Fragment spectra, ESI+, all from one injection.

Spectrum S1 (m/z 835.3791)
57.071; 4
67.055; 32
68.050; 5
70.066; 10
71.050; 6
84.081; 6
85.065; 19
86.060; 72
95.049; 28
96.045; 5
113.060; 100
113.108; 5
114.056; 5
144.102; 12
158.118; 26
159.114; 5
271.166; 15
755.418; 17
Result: Fragments with one fitting formula: 86.060 C4H8NO+, 70.066 C4H8N+, 67.055 C5H7+. Formula: undetermined. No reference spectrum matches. It comes off at 2.7 min.

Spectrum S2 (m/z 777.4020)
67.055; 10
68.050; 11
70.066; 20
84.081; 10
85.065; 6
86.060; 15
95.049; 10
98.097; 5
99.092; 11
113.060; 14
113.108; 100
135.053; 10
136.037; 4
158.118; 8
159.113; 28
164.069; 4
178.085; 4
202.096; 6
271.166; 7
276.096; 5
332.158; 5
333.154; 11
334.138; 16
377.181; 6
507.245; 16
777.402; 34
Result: Fragments with one fitting formula: 113.108 C6H13N2+, 86.060 C4H8NO+, 70.066 C4H8N+. Formula: undetermined. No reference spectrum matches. It comes off at 2.7 min.

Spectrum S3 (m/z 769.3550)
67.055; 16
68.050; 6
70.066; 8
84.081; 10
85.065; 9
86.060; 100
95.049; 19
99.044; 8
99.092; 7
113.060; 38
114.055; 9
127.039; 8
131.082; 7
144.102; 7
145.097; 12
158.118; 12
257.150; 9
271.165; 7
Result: Fragments with one fitting formula: 86.060 C4H8NO+, 84.081 C5H10N+, 67.055 C5H7+. Formula: undetermined. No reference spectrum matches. It comes off at 2.8 min.

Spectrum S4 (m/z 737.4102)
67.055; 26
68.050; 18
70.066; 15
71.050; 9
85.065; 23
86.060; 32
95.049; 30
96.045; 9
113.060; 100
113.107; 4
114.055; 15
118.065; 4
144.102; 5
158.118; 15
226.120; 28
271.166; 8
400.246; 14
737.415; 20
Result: Fragments with one fitting formula: 86.060 C4H8NO+, 68.050 C4H6N+, 67.055 C5H7+. Formula: undetermined. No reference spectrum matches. It comes off at 2.9 min.

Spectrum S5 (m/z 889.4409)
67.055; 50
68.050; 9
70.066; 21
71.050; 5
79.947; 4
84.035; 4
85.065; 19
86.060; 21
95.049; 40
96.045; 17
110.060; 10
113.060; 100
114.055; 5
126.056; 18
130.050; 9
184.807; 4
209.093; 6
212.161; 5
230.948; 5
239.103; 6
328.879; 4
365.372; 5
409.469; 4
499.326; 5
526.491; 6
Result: Main product ions: 113.060 C6H9O2+, 95.049 C6H7O+, 67.055 C5H7+. Likely formula C39H64N6O17 ([M+H]+, ion C39H65N6O17+). It comes off at 2.6 min.

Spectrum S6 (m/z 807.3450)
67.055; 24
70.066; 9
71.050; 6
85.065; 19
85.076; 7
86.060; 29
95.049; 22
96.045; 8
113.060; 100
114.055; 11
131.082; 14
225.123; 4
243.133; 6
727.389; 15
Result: Fragment formulas: 727.389 C33H55N6O12+, 113.060 C6H9O2+, 95.049 C6H7O+, 86.060 C4H8NO+, 85.065 C5H9O+, 67.055 C5H7+. Likely formula C33H54N6O15S ([M+H]+, ion C33H55N6O15S+). Class: Carboxylic acids and derivatives. It comes off at 2.6 min.

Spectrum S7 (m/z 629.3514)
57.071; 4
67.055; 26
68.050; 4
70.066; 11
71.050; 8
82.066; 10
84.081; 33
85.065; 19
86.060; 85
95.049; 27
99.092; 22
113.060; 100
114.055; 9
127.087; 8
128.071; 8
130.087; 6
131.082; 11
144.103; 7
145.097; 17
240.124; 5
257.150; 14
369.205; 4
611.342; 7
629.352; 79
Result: Fragments with one fitting formula: 86.060 C4H8NO+, 84.081 C5H10N+, 67.055 C5H7+. Ranked ion formulas (unconfirmed): C28H49N6O10+, score 0.09. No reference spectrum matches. It comes off at 2.7 min.

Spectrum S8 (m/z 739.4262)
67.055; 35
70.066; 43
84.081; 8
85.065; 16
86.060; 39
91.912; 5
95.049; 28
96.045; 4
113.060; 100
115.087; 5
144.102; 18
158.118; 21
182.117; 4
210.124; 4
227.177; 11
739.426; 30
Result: Best ion formula, uncertain: C32H60N8NaO10+. This ion alone may not settle the call. It comes off at 2.8 min.

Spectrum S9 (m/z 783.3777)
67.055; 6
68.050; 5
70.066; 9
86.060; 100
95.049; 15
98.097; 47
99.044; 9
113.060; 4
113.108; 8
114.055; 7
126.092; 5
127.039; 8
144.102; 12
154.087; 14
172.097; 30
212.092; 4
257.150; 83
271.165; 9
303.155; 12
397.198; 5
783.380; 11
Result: Fragments: 98.097 C6H12N+, 86.060 C4H8NO+. Best ion formula, uncertain: C35H55N6O14+. It comes off at 2.9 min.

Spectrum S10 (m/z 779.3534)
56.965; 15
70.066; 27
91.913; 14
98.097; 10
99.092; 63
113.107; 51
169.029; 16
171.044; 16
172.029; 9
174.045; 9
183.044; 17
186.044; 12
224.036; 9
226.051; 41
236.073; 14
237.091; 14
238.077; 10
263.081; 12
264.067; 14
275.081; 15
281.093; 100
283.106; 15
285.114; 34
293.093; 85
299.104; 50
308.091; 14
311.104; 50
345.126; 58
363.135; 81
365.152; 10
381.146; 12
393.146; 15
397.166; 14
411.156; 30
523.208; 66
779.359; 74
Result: Best ion formula, uncertain: C34H56KN6O12+. This ion alone may not settle the call. It comes off at 2.7 min.

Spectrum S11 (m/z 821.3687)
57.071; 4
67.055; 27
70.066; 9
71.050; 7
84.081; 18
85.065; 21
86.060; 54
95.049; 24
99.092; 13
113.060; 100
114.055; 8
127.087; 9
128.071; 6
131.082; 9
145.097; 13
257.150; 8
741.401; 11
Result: Best ion formula, uncertain: C34H57N6O15S+. It comes off at 2.7 min.

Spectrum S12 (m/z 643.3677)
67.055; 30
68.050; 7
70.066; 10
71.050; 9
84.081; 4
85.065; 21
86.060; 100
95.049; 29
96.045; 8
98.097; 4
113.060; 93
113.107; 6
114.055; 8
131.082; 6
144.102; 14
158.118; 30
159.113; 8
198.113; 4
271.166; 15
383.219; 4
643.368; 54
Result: Fragments with one fitting formula: 86.060 C4H8NO+, 70.066 C4H8N+, 67.055 C5H7+. Formula: undetermined. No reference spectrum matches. It comes off at 2.7 min.

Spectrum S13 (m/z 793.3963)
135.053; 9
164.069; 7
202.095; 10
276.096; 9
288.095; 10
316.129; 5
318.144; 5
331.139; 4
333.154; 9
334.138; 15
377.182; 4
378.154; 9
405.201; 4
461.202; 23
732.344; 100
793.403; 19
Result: Likely formula C35H58N6O13 ([M+Na]+, ion C35H58N6NaO13+). Class: Carboxylic acids and derivatives. This ion alone may not settle the call. It comes off at 2.9 min.

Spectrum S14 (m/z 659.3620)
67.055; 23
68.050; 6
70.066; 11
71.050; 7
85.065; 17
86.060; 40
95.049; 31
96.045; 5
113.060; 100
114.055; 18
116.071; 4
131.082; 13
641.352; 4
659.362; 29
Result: Fragments with one fitting formula: 114.055 C5H8NO2+, 86.060 C4H8NO+, 67.055 C5H7+. Ranked ion formulas (unconfirmed): C28H55N2O15+, score 0.10. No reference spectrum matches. It comes off at 2.9 min.

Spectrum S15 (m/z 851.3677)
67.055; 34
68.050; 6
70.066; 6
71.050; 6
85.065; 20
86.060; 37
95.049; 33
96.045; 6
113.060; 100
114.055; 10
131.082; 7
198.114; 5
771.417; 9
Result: Fragments with one fitting formula: 114.055 C5H8NO2+, 86.060 C4H8NO+, 67.055 C5H7+. Formula: undetermined. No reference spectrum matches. It comes off at 2.9 min.

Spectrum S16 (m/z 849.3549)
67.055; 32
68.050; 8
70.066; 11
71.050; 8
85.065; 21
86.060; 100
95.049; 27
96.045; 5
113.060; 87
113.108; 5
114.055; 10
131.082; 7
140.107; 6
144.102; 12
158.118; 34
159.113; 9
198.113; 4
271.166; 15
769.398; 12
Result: Fragments with one fitting formula: 86.060 C4H8NO+, 70.066 C4H8N+, 67.055 C5H7+. Formula: undetermined. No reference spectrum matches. It comes off at 2.8 min.

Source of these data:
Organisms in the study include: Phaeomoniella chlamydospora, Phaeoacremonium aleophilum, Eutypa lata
MS platform: Q Exactive
Material: fungal culture extract
Dataset: Fungal Siderophores
